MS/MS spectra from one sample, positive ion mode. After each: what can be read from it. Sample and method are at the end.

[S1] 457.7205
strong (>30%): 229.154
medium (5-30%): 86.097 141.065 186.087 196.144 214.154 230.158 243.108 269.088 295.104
Fragments with one fitting formula: 86.097 C5H12N+. Observed at 2.2 min.

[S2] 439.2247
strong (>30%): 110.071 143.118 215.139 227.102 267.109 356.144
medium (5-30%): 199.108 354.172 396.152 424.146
Fragments with one fitting formula: 143.118 C7H15N2O+, 110.071 C5H8N3+. Observed at 2.3 min.

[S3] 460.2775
strong (>30%): 229.154 [C11H21N2O3+]
medium (5-30%): 70.066 141.064 172.071 [C6H10N3O3+] 186.086 [C7H12N3O3+] 226.082 [C9H12N3O4+] 230.158 243.109 [C9H15N4O4+] 269.087 295.104
Ion C20H38N5O7+, likely [M+H]+ of C20H37N5O7; structure open. A better scan would help confirm this. Observed at 2.3 min.

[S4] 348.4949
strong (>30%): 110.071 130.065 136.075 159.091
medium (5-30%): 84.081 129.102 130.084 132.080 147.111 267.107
Fragments with one fitting formula: 132.080 C9H10N+, 130.065 C9H8N+, 129.102 C6H13N2O+, 110.071 C5H8N3+, 84.081 C5H10N+. Observed at 2.3 min.

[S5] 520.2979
strong (>30%): 161.091 [C6H13N2O3+] 171.075 [C7H11N2O3+] 189.087 [C7H13N2O4+] 270.144 [C12H20N3O4+] 288.155 [C12H22N3O5+]
medium (5-30%): 116.070 [C5H10NO2+] 185.164 [C10H21N2O+] 233.148 [C10H21N2O4+] 242.150 [C11H20N3O3+] 271.147
Tentatively Seryl-Threonyl-Valyl-Leucyl-Threonine, CC(C)CC(NC(=O)C(NC(=O)C(NC(=O)C(N)CO)C(C)O)C(C)C)C(=O)NC(C(=O)O)C(C)O or a related isomer (C22H41N5O9, [M+H]+). Observed at 2.3 min.
Chance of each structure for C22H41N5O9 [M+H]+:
  0.18 Seryl-Threonyl-Valyl-Leucyl-Threonine, CC(C)CC(NC(=O)C(NC(=O)C(NC(=O)C(N)CO)C(C)O)C(C)C)C(=O)NC(C(=O)O)C(C)O
  0.82 not listed

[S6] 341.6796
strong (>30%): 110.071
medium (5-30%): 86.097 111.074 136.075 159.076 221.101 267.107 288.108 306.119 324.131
Fragments with one fitting formula: 136.075 C8H10NO+, 110.071 C5H8N3+, 86.097 C5H12N+. Observed at 2.4 min.

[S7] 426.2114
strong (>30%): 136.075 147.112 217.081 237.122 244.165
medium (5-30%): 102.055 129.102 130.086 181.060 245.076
Fragments with one fitting formula: 147.112 C6H15N2O2+, 130.086 C6H12NO2+, 129.102 C6H13N2O+, 102.055 C4H8NO2+. Observed at 2.4 min.

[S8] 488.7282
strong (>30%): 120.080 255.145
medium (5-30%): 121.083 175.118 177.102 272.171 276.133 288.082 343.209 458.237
Not annotated. Observed at 2.5 min.

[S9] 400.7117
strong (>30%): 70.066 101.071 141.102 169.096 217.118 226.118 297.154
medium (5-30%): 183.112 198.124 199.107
Fragments with one fitting formula: 141.102 C7H13N2O+, 101.071 C4H9N2O+. Observed at 2.5 min.

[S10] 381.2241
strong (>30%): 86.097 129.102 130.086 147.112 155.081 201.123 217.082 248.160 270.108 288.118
Fragments with one fitting formula: 155.081 C7H11N2O2+, 147.112 C6H15N2O2+, 129.102 C6H13N2O+, 86.097 C5H12N+. Observed at 2.5 min.

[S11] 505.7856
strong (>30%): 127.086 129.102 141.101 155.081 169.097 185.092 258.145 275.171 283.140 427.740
Fragments with one fitting formula: 169.097 C8H13N2O2+, 155.081 C7H11N2O2+, 129.102 C6H13N2O+, 127.086 C6H11N2O+. Observed at 2.5 min.

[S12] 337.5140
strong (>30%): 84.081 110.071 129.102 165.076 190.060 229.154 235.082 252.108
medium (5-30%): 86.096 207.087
Fragments with one fitting formula: 110.071 C5H8N3+, 86.096 C5H12N+, 84.081 C5H10N+. Observed at 2.6 min.

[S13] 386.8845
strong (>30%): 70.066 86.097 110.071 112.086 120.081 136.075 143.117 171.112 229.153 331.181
Fragments with one fitting formula: 171.112 C8H15N2O2+, 143.117 C7H15N2O+, 110.071 C5H8N3+. Observed at 2.6 min.

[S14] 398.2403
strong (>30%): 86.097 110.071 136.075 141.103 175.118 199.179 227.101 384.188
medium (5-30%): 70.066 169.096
Fragments with one fitting formula: 86.097 C5H12N+, 70.066 C4H8N+. Observed at 2.7 min.

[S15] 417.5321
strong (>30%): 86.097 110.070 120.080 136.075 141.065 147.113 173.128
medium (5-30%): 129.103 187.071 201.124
Fragments with one fitting formula: 173.128 C8H17N2O2+, 147.113 C6H15N2O2+, 141.065 C6H9N2O2+, 136.075 C8H10NO+, 110.070 C5H8N3+, 86.097 C5H12N+. Observed at 2.7 min.

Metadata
Source: Mus musculus
Instrument: impact
Study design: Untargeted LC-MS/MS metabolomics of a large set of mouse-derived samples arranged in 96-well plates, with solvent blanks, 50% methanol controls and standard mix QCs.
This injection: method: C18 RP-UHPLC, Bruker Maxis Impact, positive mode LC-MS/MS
Keywords: GNPS, Metabolomics, mus musculus
